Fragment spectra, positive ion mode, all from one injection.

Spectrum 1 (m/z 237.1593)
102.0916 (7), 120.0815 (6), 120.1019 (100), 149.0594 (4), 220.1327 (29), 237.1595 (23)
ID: Best ion formula, uncertain: C13H21N2O2+. Confidence 0.75. The spectrum may be mixed. RT = 1.0 min Collision energy 25.
Peaks: 102.0916 C5H12NO+ loss of C8H9NO | 120.0815 C8H10N+ loss of C5H11NO2 | 120.1019 C5H14NO2+ loss of C8H7N | 220.1327 C13H18NO2+ loss of NH3 | 237.1595 precursor

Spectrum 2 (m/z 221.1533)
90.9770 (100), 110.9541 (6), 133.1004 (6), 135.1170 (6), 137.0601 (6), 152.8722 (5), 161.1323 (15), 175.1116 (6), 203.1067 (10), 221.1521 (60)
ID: Small ions: 161.1323 C12H17+, 135.1170 C10H15+. No formula scored well. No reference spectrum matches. The spectrum may be mixed. RT = 0.4 min Collision energy 25.

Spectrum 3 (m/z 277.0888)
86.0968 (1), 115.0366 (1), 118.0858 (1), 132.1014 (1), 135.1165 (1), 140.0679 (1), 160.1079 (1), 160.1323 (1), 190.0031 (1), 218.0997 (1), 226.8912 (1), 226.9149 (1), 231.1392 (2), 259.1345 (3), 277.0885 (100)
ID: Neutral losses: C6H10O5 to 115.0366. Small ions: 135.1165 C10H15+, 118.0858 C5H12NO2+. No formula scored well. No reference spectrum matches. RT = 1.0 min Collision energy 25.

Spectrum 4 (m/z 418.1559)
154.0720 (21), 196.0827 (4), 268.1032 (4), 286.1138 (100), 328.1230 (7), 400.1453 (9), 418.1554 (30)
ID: C15H24N5O9+; most likely C15H23N5O9 as [M+H]+. No structure assigned. Confidence 0.79. RT = 1.0 min Collision energy 25.
Peaks: 268.1032 C9H18NO8+ loss of C6H6N4O | 286.1138 C9H20NO9+ loss of C6H4N4 | 400.1453 C15H22N5O8+ loss of H2O | 418.1554 precursor

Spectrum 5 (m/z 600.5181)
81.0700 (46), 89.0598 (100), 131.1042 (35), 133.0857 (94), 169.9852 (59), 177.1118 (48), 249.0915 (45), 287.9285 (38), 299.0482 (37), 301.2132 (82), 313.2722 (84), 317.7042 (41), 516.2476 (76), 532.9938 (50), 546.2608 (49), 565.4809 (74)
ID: Best ion formula, uncertain: C35H70NO6+. This spectrum alone may not be enough to confirm it. The spectrum may be mixed. RT = 0.9 min Collision energy 25.

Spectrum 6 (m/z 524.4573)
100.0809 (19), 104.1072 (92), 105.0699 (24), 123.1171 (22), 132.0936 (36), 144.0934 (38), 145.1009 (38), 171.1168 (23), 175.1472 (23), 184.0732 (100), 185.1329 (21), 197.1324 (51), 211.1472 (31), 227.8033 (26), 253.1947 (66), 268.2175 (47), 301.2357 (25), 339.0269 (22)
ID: Small ions: 171.1168 C13H15+, 145.1009 C11H13+, 123.1171 C9H15+, 105.0699 C8H9+, 104.1072 C5H14NO+. No formula scored well. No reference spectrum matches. RT = 0.1 min Collision energy 25.

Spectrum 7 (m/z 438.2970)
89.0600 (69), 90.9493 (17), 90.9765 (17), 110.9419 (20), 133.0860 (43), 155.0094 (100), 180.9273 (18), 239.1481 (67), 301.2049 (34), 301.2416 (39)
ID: Best ion formula, uncertain: C21H45NO6P+. This spectrum alone may not be enough to confirm it. RT = 0.8 min Collision energy 25.

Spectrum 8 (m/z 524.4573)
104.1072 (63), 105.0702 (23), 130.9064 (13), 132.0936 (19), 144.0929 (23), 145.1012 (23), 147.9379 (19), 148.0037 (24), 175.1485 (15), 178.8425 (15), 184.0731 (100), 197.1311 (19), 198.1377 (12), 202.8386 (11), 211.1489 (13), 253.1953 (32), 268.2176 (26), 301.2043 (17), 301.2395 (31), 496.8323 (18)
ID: Small ions: 145.1012 C11H13+, 105.0702 C8H9+, 104.1072 C5H14NO+. No formula scored well. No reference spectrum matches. RT = 0.9 min Collision energy 25.

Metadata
Sample origin: Mus musculus
Mass spectrometer: Thermo Q Exactive Plus Orbitrap
This injection: method: positive mode, reversed phase C18; material: liver; genotype: wild type; time: 3 h NAC; treatment: 24 h fasting then N-acetylcysteine; chromatography: Reversed phase; ACQUITY UPLC CSH C18 (100 x 2.1mm,1.7um)
Title: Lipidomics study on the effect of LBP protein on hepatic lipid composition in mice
